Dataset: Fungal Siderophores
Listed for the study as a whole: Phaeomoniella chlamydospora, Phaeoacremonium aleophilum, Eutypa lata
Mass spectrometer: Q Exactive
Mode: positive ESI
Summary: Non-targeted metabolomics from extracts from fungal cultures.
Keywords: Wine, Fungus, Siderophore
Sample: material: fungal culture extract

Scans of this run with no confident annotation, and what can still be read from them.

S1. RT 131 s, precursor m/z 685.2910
60.0039|1, 95.0495|1 C6H7O+, 108.0422|2 C4H7NNaO+, 113.0211|2 C3H6NaO3+, 124.0370|2, 135.0420|2 C6H8NaO2+, 136.0376|2 C5H7NNaO2+, 151.0481|9 C5H8N2NaO2+, 168.0512|2 C4H10NO6+, 177.0637|2
201.0619|2, 207.0627|2, 219.1691|1 C10H23N2O3+, 235.0694|17, 248.0898|12, 263.1011|3, 265.1149|3, 281.1111|8, 334.1267|2, 335.1220|16
376.1492|3, 393.1750|5, 437.1909|2, 507.2208|1, 523.2394|3, 555.2346|3, 565.2485|8, 685.2916|100 precursor
Call: Likely formula C28H46N4O14 ([M+Na]+, ion C28H46N4NaO14+). Another ion of the same compound would help confirm this. Confidence 0.72.

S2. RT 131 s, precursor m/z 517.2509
67.0547|27 C5H7+, 70.0658|8 C4H8N+, 71.0498|6 C4H7O+, 85.0650|19 C5H9O+, 86.0606|8 C4H8NO+, 95.0493|29 C6H7O+, 96.0448|10 C5H6NO+, 110.0607|7 C6H8NO+, 113.0599|100 C6H9O2+, 126.0554|5 C6H8NO2+
129.0656|8 C5H9N2O2+, 130.0503|11 C5H8NO3+, 321.1468|6, 369.1669|6 C17H25N2O7+ (loss of C5H12N2O3), 433.1991|7, 451.2083|7, 463.2112|7, 481.2252|5, 499.2294|28
Call: Best ion formula, uncertain: C22H37N4O10+. Another ion of the same compound would help confirm this. Confidence 0.68.

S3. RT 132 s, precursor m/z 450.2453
72.0811|19 C4H10N+, 86.0966|11 C5H12N+, 132.1020|8 C6H14NO2+, 150.0915|12 C9H12NO+, 157.0972|5 C7H13N2O2+, 180.1018|8 C10H14NO2+, 189.1233|6 C8H17N2O3+, 191.1178|8 C11H15N2O+, 198.1131|4, 207.1131|19 C11H15N2O2+
216.1232|18 C10H18NO4+, 219.1144|7 C12H15N2O2+, 221.1283|9 C12H17N2O2+, 235.1080|15 C12H15N2O3+, 237.1234|6 C12H17N2O3+, 247.1082|20 C13H15N2O3+, 253.1191|4, 267.1339|51, 283.1297|5, 288.1915|8 C13H26N3O4+ (loss of C6H10O5)
297.1446|9, 298.1772|5 C14H24N3O4+ (loss of C5H12O5), 366.2029|100 C18H28N3O5+ (loss of CH8O4), 378.2031|37 C19H28N3O5+ (loss of H8O4), 396.2139|28 C19H30N3O6+ (loss of 3 H2O), 414.2226|8 C19H32N3O7+ (loss of 2 H2O), 432.2342|45 C19H34N3O8+ (loss of H2O), 450.2433|53 precursor
Call: Best ion formula, uncertain: C19H36N3O9+. Confidence 0.59.

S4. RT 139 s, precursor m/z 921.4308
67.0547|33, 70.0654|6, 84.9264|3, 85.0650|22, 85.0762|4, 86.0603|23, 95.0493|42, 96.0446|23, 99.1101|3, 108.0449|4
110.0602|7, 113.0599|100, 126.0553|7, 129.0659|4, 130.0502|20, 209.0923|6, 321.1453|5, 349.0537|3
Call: By mass alone: 130.0502 C5H8NO3+, 86.0603 C4H8NO+, 70.0654 C4H8N+, 67.0547 C5H7+.

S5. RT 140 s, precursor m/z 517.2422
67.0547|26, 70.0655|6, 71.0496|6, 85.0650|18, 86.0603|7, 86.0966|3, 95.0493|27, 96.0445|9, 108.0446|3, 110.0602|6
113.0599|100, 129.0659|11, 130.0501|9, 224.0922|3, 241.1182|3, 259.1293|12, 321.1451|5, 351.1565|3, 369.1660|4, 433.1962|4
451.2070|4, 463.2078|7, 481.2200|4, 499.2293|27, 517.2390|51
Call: Candidate ion formulas, none certain: C23H37N2O11+ 0.10. Mass differences fit H2O to 499.2293. By mass alone: 130.0501 C5H8NO3+, 86.0603 C4H8NO+, 70.0655 C4H8N+, 67.0547 C5H7+.

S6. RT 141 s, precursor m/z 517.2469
67.0547|21 C5H7+, 70.0655|5 C4H8N+, 71.0496|5 C4H7O+, 85.0650|17 C5H9O+, 86.0604|6 C4H8NO+, 86.0966|5 C5H12N+, 95.0494|22 C6H7O+, 96.0446|6 C5H6NO+, 110.0602|5 C6H8NO+, 113.0599|100 C6H9O2+
129.0660|19 C5H9N2O2+, 130.0503|6 C5H8NO3+, 241.1190|5 C11H17N2O4+, 259.1292|21 C11H19N2O5+, 321.1454|5 C16H21N2O5+ (loss of C6H16N2O5), 463.2069|4 C18H31N4O10+ (loss of C4H6), 499.2293|19
Call: Best ion formula, uncertain: C22H37N4O10+. Another ion of the same compound would help confirm this. Confidence 0.65.

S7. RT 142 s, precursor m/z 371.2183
81.0337|11 C5H5O+, 86.0966|8 C5H12N+, 96.0445|4, 108.0444|5 C6H6NO+, 117.0700|3, 122.0602|3, 135.0805|7 C9H11O+, 138.0551|5 C7H8NO2+, 140.1071|4, 164.1073|42 C10H14NO+
168.1021|7 C9H14NO2+, 186.1127|4 C9H16NO3+ (loss of C9H15NO3), 194.1178|8 C11H16NO2+ (loss of C7H15NO4), 196.1334|18 C11H18NO2+ (loss of C7H13NO4), 210.1127|23 C11H16NO3+ (loss of C7H15NO3), 212.1284|14 C11H18NO3+ (loss of C7H13NO3), 258.1337|3, 277.1910|6 C16H25N2O2+ (loss of C2H6O4), 305.1858|4 C17H25N2O3+ (loss of CH6O3), 323.1967|100 C17H27N2O4+ (loss of CH4O2)
335.1966|5 C18H27N2O4+ (loss of 2 H2O), 353.2076|24 C18H29N2O5+ (loss of H2O), 371.2183|37 precursor
Call: Best ion formula, uncertain: C18H31N2O6+. Confidence 0.59.

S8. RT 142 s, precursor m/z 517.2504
67.0547|16 C5H7+, 70.0655|3, 71.0496|5 C4H7O+, 85.0651|14 C5H9O+, 86.0603|3, 95.0493|16 C6H7O+, 110.0602|3, 113.0599|100 C6H9O2+, 129.0660|27 C5H9N2O2+, 130.0501|6 C5H8NO3+
241.1185|7 C11H17N2O4+, 259.1292|34 C11H19N2O5+, 499.2288|10
Call: Best ion formula, uncertain: C22H37N4O10+. Another ion of the same compound would help confirm this. Confidence 0.65.

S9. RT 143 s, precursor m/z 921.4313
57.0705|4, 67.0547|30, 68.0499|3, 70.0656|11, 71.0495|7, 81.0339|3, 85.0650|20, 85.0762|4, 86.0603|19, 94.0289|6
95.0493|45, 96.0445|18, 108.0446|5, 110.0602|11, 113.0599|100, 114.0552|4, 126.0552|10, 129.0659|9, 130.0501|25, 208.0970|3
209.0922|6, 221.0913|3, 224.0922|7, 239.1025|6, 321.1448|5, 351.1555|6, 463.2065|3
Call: By mass alone: 130.0501 C5H8NO3+, 86.0603 C4H8NO+, 70.0656 C4H8N+, 67.0547 C5H7+.

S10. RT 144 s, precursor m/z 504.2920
70.0655|8 C4H8N+, 86.0966|22 C5H12N+, 116.0708|31 C5H10NO2+, 164.1074|54 C10H14NO+, 194.1181|21 C11H16NO2+, 196.1334|7 C11H18NO2+, 199.1812|6 C11H23N2O+, 212.1286|56 C11H18NO3+, 227.1755|7 C12H23N2O2+, 230.1392|100 C11H20NO4+
248.1495|21 C11H22NO5+, 277.1913|76 C16H25N2O2+, 279.2060|8 C16H27N2O2+, 297.2196|4, 305.1861|59, 307.2013|16 C17H27N2O3+ (loss of C6H15NO6), 325.2123|36 C17H29N2O4+ (loss of C6H13NO5), 335.1965|16, 343.2250|10, 353.2080|14 C18H29N2O5+ (loss of C5H13NO4)
361.2348|4, 371.2176|12 C18H31N2O6+ (loss of C5H11NO3), 389.2297|8 C18H33N2O7+ (loss of C5H9NO2), 420.2500|89 C22H34N3O5+ (loss of CH8O4), 450.2617|15 C23H36N3O6+ (loss of 3 H2O), 468.2737|10 C23H38N3O7+ (loss of 2 H2O), 486.2821|36 C23H40N3O8+ (loss of H2O), 504.2933|77 precursor
Call: Best ion formula, uncertain: C23H42N3O9+. Confidence 0.68.

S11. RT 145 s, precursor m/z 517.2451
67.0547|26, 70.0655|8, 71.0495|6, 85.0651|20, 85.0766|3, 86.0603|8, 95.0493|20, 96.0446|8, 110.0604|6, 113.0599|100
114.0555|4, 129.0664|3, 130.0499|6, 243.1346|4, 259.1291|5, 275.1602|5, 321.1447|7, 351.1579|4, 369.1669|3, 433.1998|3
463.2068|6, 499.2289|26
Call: By mass alone: 86.0603 C4H8NO+, 70.0655 C4H8N+, 67.0547 C5H7+.

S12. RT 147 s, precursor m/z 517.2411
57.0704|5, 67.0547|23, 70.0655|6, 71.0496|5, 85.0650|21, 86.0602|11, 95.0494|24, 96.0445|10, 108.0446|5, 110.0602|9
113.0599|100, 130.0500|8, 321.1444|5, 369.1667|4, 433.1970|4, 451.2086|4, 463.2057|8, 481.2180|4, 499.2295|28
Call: Candidate ion formulas, none certain: C23H37N2O11+ 0.16. Mass differences fit H2O to 499.2295. By mass alone: 86.0602 C4H8NO+, 70.0655 C4H8N+, 67.0547 C5H7+.

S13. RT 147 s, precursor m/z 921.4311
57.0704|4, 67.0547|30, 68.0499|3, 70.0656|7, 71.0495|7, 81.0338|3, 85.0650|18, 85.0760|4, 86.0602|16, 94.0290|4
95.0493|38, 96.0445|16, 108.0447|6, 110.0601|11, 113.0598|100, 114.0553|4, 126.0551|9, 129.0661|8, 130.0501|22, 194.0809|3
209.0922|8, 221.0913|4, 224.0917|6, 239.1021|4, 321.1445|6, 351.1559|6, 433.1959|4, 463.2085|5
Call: By mass alone: 130.0501 C5H8NO3+, 86.0602 C4H8NO+, 70.0656 C4H8N+, 67.0547 C5H7+.

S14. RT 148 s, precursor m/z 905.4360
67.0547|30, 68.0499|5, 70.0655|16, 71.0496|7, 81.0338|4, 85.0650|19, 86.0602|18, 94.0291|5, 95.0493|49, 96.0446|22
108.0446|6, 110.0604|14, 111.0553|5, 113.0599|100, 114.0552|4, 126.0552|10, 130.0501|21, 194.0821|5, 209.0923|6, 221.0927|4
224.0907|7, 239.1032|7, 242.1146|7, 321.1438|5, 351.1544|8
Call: By mass alone: 130.0501 C5H8NO3+, 86.0602 C4H8NO+, 70.0655 C4H8N+, 67.0547 C5H7+. Often a marker: 70.0655 (proline immonium); isomers are possible.

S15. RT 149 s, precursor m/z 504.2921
70.0655|9 C4H8N+, 86.0967|25 C5H12N+, 116.0708|26 C5H10NO2+, 164.1072|46 C10H14NO+, 194.1175|14 C11H16NO2+, 196.1337|5 C11H18NO2+, 212.1285|50 C11H18NO3+, 213.1241|6 C10H17N2O3+, 227.1763|6 C12H23N2O2+, 230.1391|100 C11H20NO4+
248.1490|18 C11H22NO5+, 277.1912|77 C16H25N2O2+, 279.2074|7 C16H27N2O2+, 305.1863|57, 307.2029|14 C17H27N2O3+ (loss of C6H15NO6), 317.1867|5, 325.2124|30 C17H29N2O4+ (loss of C6H13NO5), 335.1972|10, 343.2240|9, 353.2080|15 C18H29N2O5+ (loss of C5H13NO4)
371.2194|8 C18H31N2O6+ (loss of C5H11NO3), 389.2286|6 C18H33N2O7+ (loss of C5H9NO2), 420.2501|72 C22H34N3O5+ (loss of CH8O4), 450.2588|14 C23H36N3O6+ (loss of 3 H2O), 468.2702|8 C23H38N3O7+ (loss of 2 H2O), 486.2831|35 C23H40N3O8+ (loss of H2O), 504.2920|73 precursor
Call: Best ion formula, uncertain: C23H42N3O9+. Confidence 0.68.

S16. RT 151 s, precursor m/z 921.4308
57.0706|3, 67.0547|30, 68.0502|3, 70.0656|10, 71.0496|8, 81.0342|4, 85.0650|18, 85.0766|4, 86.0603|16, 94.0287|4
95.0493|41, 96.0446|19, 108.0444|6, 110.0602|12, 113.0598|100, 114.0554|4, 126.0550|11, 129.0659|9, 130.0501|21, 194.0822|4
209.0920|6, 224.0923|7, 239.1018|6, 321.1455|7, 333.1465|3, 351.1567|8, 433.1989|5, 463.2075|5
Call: By mass alone: 130.0501 C5H8NO3+, 86.0603 C4H8NO+, 70.0656 C4H8N+, 67.0547 C5H7+.

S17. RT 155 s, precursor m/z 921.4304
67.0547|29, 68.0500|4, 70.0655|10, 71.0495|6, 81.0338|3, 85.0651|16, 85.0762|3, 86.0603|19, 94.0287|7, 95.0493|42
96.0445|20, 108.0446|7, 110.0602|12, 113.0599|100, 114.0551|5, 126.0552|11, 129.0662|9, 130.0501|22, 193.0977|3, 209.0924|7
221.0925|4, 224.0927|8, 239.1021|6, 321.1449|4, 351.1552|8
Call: By mass alone: 130.0501 C5H8NO3+, 86.0603 C4H8NO+, 70.0655 C4H8N+, 67.0547 C5H7+.

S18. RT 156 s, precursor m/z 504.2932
70.0654|5 C4H8N+, 86.0967|24 C5H12N+, 116.0708|30 C5H10NO2+, 164.1073|41 C10H14NO+, 194.1179|16 C11H16NO2+, 196.1335|6 C11H18NO2+, 199.1804|9 C11H23N2O+, 212.1284|51 C11H18NO3+, 227.1764|7 C12H23N2O2+, 230.1390|87 C11H20NO4+
248.1493|18 C11H22NO5+, 277.1911|100 C16H25N2O2+, 279.2066|5 C16H27N2O2+, 297.2175|5 C16H29N2O3+, 305.1860|61, 307.2011|19 C17H27N2O3+ (loss of C6H15NO6), 325.2124|41 C17H29N2O4+ (loss of C6H13NO5), 335.1964|12, 342.2400|6 C17H32N3O4+ (loss of C6H10O5), 343.2237|12 C17H31N2O5+ (loss of C6H11NO4)
353.2075|17 C18H29N2O5+ (loss of C5H13NO4), 371.2191|13 C18H31N2O6+ (loss of C5H11NO3), 389.2296|7 C18H33N2O7+ (loss of C5H9NO2), 420.2500|81 C22H34N3O5+ (loss of CH8O4), 450.2610|15 C23H36N3O6+ (loss of 3 H2O), 468.2719|9 C23H38N3O7+ (loss of 2 H2O), 486.2816|37 C23H40N3O8+ (loss of H2O), 504.2915|57 precursor
Call: Best ion formula, uncertain: C23H42N3O9+. Confidence 0.68.

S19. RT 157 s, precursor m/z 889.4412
57.0705|5 C4H9+, 67.0547|35 C5H7+, 68.0499|6 C4H6N+, 70.0655|17 C4H8N+, 71.0496|6 C4H7O+, 81.0340|4 C5H5O+, 85.0650|21 C5H9O+, 86.0602|19 C4H8NO+, 94.0291|7 C5H4NO+, 95.0493|42 C6H7O+
96.0446|19 C5H6NO+, 108.0446|4 C6H6NO+, 110.0602|11 C6H8NO+, 113.0598|100 C6H9O2+, 114.0552|9 C5H8NO2+, 116.0707|4 C5H10NO2+, 126.0551|15 C6H8NO2+, 130.0500|14 C5H8NO3+, 131.0820|4, 164.0711|4
193.0975|4 C10H13N2O2+, 194.0820|3, 209.0931|6 C10H13N2O3+, 221.0925|4, 224.0922|6, 239.1026|6, 321.1448|5, 351.1556|4
Call: Best ion formula, uncertain: C39H65N6O17+. Confidence 0.89.
